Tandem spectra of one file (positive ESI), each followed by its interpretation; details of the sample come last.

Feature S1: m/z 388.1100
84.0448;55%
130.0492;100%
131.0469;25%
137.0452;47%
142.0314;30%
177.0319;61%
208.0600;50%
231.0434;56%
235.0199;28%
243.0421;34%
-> Fragments with one fitting formula: 130.0492 C5H8NO3+, 84.0448 C4H6NO+. Observed at 22 s.

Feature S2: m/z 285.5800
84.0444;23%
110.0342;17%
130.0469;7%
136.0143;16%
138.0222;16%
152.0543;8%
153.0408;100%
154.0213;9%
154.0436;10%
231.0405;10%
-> Fragments with one fitting formula: 84.0444 C4H6NO+. Observed at 28 s.

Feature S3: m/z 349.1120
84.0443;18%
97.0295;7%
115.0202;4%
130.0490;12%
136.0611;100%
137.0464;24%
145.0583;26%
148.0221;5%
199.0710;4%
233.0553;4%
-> Fragments with one fitting formula: 130.0490 C5H8NO3+, 84.0443 C4H6NO+. Observed at 29 s.

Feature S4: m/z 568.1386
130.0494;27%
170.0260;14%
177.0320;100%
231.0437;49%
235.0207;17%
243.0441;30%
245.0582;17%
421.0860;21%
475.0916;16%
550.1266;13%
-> Precursor loses H2O to 550.1266. Fragments with one fitting formula: 130.0494 C5H8NO3+. Candidate ion formulas, none certain: C27H26N3O9S+ (score 0.18, explains 93%). Observed at 35 s.

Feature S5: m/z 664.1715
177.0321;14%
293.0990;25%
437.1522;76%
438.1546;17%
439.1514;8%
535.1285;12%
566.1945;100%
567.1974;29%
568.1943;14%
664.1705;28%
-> Precursor loses H3PO4 to 566.1945, C5H7NO3 to 535.1285. Observed at 40 s.

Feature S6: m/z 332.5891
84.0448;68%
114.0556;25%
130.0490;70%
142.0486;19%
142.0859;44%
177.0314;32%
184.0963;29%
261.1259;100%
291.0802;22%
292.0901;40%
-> Fragments with one fitting formula: 130.0490 C5H8NO3+, 84.0448 C4H6NO+. Observed at 44 s.

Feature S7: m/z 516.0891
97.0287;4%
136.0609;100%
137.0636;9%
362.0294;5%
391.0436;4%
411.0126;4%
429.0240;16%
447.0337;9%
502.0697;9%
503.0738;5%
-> [M+H]+ of C14H23N5O12P2; best candidate, uncertain: CC(O)C(O)COP(=O)(O)OP(=O)(O)OCC1OC(n2cnc3c(N)ncnc32)C(O)C1O. Estimated probability 0.50. Observed at 46 s.
Ranked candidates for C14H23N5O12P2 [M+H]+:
- 0.50 CC(O)C(O)COP(=O)(O)OP(=O)(O)OCC1OC(n2cnc3c(N)ncnc32)C(O)C1O
- 0.50 other
Fragment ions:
- 502.0697 C13H22N5O12P2+
- 429.0240 C13H13N5O8P2+•
- 362.0294 C11H14N3O7P2+
- 97.0287 C5H5O2+

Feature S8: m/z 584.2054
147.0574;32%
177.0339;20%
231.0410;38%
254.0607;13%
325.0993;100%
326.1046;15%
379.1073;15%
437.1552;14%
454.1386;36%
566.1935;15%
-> Ion formula probably C21H38N5O10S2+. Estimated probability 0.52. Observed at 105 s.
Fragment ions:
- 566.1935 C21H36N5O9S2+
- 454.1386 C18H24N5O7S+
- 147.0574 C5H11N2OS+

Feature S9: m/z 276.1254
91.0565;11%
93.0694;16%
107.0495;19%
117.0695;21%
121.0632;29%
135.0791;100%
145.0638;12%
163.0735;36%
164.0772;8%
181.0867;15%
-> Fragments with one fitting formula: 117.0695 C9H9+, 93.0694 C7H9+. Observed at 168 s.

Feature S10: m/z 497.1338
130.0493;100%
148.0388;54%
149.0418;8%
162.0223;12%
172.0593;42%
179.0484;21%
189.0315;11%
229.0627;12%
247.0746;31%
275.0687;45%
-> Ion C20H25N4O9S+, likely [M+H]+ of C20H24N4O9S; structure open. Estimated probability 0.81. Observed at 177 s.
Ranked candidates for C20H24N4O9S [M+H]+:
- 0.10 CC(=O)NC(CCC(=O)NC(CSC(=O)c1ccccc1NC=O)C(=O)NCC(=O)O)C(=O)O (in silico)
- 0.90 other
Fragment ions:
- 172.0593 C7H10NO4+
- 162.0223 C5H8NO3S+
- 148.0388 C8H6NO2+
- 130.0493 C5H8NO3+

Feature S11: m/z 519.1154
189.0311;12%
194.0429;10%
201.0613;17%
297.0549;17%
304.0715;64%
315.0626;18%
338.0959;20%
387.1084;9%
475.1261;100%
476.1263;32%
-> Ion C20H24N4NaO9S+, likely [M+Na]+ of C20H24N4O9S; structure open. Class: Carboxylic acids and derivatives. This ion alone may not settle the call. Estimated probability 0.75. Observed at 178 s.
Fragment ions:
- 475.1261 C19H24N4NaO7S+
- 297.0549 C15H14NaO3S+
- 201.0613 C6H9N4O4+

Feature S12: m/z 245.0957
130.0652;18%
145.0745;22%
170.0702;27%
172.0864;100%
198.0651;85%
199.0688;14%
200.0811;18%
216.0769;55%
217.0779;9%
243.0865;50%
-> Fragments with one fitting formula: 172.0864 C10H10N3+, 170.0702 C10H8N3+. Observed at 211 s.

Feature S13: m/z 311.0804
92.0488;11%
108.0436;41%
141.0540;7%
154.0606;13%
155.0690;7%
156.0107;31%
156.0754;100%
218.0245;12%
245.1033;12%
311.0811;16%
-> [M+H]+ of C12H14N4O4S, probably Sulfadimethoxine, COc1cc(NS(=O)(=O)c2ccc(N)cc2)nc(OC)n1. Class: Benzene and substituted derivatives. Estimated probability 0.78. Observed at 235 s.
Ranked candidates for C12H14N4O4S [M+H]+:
- 0.78 Sulfadimethoxine, COc1cc(NS(=O)(=O)c2ccc(N)cc2)nc(OC)n1
- 0.09 sulphamoprine, COc1cc(OC)nc(NS(=O)(=O)c2ccc(N)cc2)n1
- 0.05 Sulfadoxine, COc1ncnc(NS(=O)(=O)c2ccc(N)cc2)c1OC
- 0.08 other
Fragment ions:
- 311.0811 C12H15N4O4S+ (precursor)
- 245.1033 C12H13N4O2+
- 218.0245 C9H6N4OS+•
- 156.0754 C6H10N3O2+ (*Nc1cc(OC)nc(OC)n1)
- 156.0107 C6H6NO2S+ (*S(=O)(=O)c1ccc(N)cc1)
- 155.0690 C8H11O3+
- 154.0606 C6H8N3O2+ (*Nc1cc(OC)nc(OC)n1)
- 141.0540 C7H9O3+
- 108.0436 C6H6NO+
- 92.0488 C6H6N+ (*c1ccc(N)cc1)

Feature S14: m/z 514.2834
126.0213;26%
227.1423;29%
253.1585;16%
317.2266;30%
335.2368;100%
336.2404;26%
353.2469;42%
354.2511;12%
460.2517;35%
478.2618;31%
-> [M+H]+ of C26H43NO7S, probably 7-oxo-taurodeoxycholate, CC(CCC(=O)NCCS(=O)(=O)O)C1CCC2C3C(=O)CC4CC(O)CCC4(C)C3CC(O)C12C. Estimated probability 0.70. Observed at 248 s.
Ranked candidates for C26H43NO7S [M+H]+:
- 0.70 7-oxo-taurodeoxycholate, CC(CCC(=O)NCCS(=O)(=O)O)C1CCC2C3C(=O)CC4CC(O)CCC4(C)C3CC(O)C12C
- 0.30 other
Fragment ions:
- 478.2618 C26H40NO5S+
- 460.2517 C26H38NO4S+
- 353.2469 C24H33O2+
- 335.2368 C24H31O+
- 317.2266 C24H29+
- 253.1585 C18H21O+
- 227.1423 C16H19O+
- 126.0213 C2H8NO3S+

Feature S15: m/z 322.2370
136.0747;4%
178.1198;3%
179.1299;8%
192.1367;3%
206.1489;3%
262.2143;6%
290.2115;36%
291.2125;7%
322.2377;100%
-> [M+H]+ of C19H31NO3; a weak lead is methyl 12-(5-hydroxy-6-methyl-2-pyridinyl)dodecanoate, COC(=O)CCCCCCCCCCCc1ccc(O)c(C)n1 or something close to it. Estimated probability 0.50. Observed at 287 s.
Ranked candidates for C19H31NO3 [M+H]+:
- 0.27 methyl 12-(5-hydroxy-6-methyl-2-pyridinyl)dodecanoate, COC(=O)CCCCCCCCCCCc1ccc(O)c(C)n1
- 0.73 other
Fragment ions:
- 322.2377 C19H32NO3+ (precursor)
- 290.2115 C18H28NO2+
- 192.1367 C12H18NO+
- 179.1299 C11H17NO+•
- 136.0747 C8H10NO+

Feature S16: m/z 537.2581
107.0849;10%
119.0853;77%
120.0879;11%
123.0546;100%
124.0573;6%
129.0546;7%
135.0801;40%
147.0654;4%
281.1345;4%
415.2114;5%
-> Fragments with one fitting formula: 135.0801 C9H11O+, 129.0546 C6H9O3+, 119.0853 C9H11+, 107.0849 C8H11+. Observed at 349 s.

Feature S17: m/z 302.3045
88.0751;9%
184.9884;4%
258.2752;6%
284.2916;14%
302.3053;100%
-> Ion C18H40NO2+, likely [M+H]+ of C18H39NO2; structure open. Observed at 355 s.

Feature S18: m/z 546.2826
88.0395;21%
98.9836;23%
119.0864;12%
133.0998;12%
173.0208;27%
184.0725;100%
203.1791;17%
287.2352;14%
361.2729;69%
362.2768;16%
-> Tentatively the lipid LPS 20:4 (C26H44NO9P, [M+H]+). Estimated probability 0.58. Observed at 374 s.
Fragment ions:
- 361.2729 C23H37O3+
- 287.2352 C20H31O+
- 203.1791 C15H23+
- 184.0725 C5H15NO4P+
- 173.0208 C3H10O6P+
- 133.0998 C10H13+
- 98.9836 H4O4P+
- 88.0395 C3H6NO2+

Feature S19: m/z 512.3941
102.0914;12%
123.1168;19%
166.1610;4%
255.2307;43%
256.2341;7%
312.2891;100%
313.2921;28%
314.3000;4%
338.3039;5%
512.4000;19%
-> Ion C29H54NO6+, likely [M+H]+ of C29H53NO6; structure open. Estimated probability 0.75. Observed at 409 s.
Ranked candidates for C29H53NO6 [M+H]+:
- 0.17 CCCCCCCCCCCCCC(=O)OCCN1C(C)(C)CC(OC(=O)CCC(=O)O)CC1(C)C (in silico)
- 0.83 other
Fragment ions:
- 338.3039 C21H40NO2+
- 312.2891 C19H38NO2+
- 255.2307 C16H31O2+
- 123.1168 C9H15+
- 102.0914 C5H12NO+

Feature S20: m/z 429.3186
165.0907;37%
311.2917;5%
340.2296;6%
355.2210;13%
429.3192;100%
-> Ion formula probably C24H45O6+. This scan alone may not settle the call. Estimated probability 0.67. Observed at 444 s.
Fragment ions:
- 429.3192 C24H45O6+ (precursor)
- 165.0907 C10H13O2+

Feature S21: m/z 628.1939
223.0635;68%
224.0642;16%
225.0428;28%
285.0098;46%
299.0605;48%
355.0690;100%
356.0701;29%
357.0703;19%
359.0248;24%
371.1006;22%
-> Reads as siloxane background ion. Estimated probability 0.95. Observed at 546 s.

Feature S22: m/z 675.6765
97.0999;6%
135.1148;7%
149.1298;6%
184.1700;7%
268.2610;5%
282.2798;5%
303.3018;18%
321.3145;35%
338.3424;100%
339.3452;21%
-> The ion is C44H87N2O2+. This scan alone may not settle the call. Observed at 555 s.

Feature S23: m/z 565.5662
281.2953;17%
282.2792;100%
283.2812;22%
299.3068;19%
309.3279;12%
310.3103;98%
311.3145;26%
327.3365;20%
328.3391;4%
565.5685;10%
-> [M+H]+ of C36H72N2O2; probably N-[2-(hexadecanoylamino)ethyl]octadecanamide, CCCCCCCCCCCCCCCCCC(=O)NCCNC(=O)CCCCCCCCCCCCCCC or a near isomer. Class: Fatty Acyls. Estimated probability 0.73. Observed at 570 s.
Ranked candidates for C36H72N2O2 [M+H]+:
- 0.73 N-[2-(hexadecanoylamino)ethyl]octadecanamide, CCCCCCCCCCCCCCCCCC(=O)NCCNC(=O)CCCCCCCCCCCCCCC
- 0.27 other
Fragment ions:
- 565.5685 C36H73N2O2+ (precursor)
- 327.3365 C20H43N2O+
- 310.3103 C20H40NO+
- 282.2792 C18H36NO+
- 281.2953 C18H37N2+

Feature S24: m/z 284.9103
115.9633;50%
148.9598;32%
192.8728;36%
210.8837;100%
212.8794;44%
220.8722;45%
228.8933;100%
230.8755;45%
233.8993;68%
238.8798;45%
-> Reads as inorganic or metal-containing ion. Estimated probability 0.80. Observed at 626 s.

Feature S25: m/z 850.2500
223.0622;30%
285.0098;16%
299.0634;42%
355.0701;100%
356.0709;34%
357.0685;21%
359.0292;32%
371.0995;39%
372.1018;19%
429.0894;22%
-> Reads as siloxane background ion. Estimated probability 0.95. Observed at 633 s.

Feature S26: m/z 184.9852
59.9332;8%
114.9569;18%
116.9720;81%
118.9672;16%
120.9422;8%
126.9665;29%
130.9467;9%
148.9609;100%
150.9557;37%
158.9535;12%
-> Reads as inorganic or metal-containing ion. Estimated probability 0.80. Observed at 633 s.

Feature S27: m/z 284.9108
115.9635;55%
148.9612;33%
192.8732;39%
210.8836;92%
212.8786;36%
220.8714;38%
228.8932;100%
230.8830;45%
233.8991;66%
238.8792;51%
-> Reads as inorganic or metal-containing ion. Estimated probability 0.80. Observed at 655 s.

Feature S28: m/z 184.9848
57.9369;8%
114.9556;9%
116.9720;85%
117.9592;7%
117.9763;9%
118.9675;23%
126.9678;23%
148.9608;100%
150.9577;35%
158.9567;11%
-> Reads as inorganic or metal-containing ion. Estimated probability 0.80. Observed at 664 s.

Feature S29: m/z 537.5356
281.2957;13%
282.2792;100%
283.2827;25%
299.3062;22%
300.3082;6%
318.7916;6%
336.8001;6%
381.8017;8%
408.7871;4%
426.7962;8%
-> [M+H]+ of C34H68N2O2; a weak lead is N-[2-(hexadecanoylamino)ethyl]hexadecanamide, CCCCCCCCCCCCCCCC(=O)NCCNC(=O)CCCCCCCCCCCCCCC or something close to it. Class: Fatty Acyls. Estimated probability 0.66. Observed at 682 s.
Ranked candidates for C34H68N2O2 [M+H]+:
- 0.66 N-[2-(hexadecanoylamino)ethyl]hexadecanamide, CCCCCCCCCCCCCCCC(=O)NCCNC(=O)CCCCCCCCCCCCCCC
- 0.34 other
Fragment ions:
- 282.2792 C18H36NO+

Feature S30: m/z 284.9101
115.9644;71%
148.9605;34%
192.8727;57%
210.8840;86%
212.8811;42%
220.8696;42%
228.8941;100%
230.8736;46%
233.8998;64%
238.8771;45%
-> Reads as inorganic or metal-containing ion. Estimated probability 0.80. Observed at 688 s.

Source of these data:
Source: Mus musculus
Mass spectrometer: impact
Study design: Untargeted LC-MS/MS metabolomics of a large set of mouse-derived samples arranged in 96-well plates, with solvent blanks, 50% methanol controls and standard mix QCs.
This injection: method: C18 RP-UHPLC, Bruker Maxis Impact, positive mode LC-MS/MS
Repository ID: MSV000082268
